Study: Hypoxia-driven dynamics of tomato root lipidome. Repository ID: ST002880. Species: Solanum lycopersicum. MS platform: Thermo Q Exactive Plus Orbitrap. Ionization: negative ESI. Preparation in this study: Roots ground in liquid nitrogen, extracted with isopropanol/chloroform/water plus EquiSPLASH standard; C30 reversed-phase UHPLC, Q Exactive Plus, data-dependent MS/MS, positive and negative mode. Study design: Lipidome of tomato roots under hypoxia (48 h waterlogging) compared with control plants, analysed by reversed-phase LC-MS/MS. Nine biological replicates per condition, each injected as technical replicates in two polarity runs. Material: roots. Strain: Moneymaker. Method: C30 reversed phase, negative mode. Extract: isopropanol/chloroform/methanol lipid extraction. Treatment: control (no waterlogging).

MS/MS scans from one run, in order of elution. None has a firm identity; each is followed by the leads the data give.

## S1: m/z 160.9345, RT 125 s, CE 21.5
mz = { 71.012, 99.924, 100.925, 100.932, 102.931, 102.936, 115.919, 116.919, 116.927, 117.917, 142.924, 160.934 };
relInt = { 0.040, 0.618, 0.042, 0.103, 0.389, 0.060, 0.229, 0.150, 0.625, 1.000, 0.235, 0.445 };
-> Reads as inorganic or metal-containing ion. (p = 0.80) The spectrum may be mixed.

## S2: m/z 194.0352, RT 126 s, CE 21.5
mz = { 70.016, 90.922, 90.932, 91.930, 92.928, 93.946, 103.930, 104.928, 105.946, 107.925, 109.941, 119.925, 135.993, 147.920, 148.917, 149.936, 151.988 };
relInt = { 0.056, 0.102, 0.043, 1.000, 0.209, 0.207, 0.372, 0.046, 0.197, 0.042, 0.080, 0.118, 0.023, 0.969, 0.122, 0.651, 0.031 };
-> Reads as inorganic or metal-containing ion. (p = 0.80) The spectrum may be mixed.

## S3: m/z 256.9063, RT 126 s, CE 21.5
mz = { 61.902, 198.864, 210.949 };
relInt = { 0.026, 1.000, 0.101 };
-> Reads as inorganic or metal-containing ion. This scan alone may not settle the call. (p = 0.78)

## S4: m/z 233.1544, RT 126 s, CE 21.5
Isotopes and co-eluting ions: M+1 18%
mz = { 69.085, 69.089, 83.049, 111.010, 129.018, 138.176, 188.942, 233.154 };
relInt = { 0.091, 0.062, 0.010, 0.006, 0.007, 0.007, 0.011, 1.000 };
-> Tentative composition C15H21O2-. May be an in-source fragment.

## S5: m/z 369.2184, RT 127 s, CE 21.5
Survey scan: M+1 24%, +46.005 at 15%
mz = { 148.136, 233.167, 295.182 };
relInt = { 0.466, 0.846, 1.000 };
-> Tentative composition C22H29N2O3-. This scan alone may not settle the call. (p = 0.69).
Peak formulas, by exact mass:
m/z 233.167 C14H21N2O- loss of C8H8O2
m/z 295.182 C19H23N2O- loss of C3H6O2

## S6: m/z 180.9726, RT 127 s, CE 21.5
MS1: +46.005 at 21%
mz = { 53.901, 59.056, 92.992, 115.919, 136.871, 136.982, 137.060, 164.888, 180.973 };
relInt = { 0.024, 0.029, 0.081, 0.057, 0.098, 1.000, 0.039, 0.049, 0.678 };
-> Reads as inorganic or metal-containing ion. (p = 0.80)

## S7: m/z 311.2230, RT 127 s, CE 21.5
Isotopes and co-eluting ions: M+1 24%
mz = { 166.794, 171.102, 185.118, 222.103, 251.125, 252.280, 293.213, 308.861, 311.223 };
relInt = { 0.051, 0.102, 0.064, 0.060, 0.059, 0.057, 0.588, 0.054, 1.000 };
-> Likely formula C18H32O4 ([M-H]-, ion C18H31O4-). This scan alone may not settle the call. (p = 0.88).
Peak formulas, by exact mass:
m/z 185.118 C10H17O3- loss of C8H14O
m/z 293.213 C18H29O3- loss of H2O
m/z 311.223 C18H31O4- (precursor)

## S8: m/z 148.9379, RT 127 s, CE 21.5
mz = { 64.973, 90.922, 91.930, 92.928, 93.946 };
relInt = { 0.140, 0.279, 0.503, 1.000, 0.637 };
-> Reads as inorganic or metal-containing ion. (p = 0.80) The spectrum may be mixed.
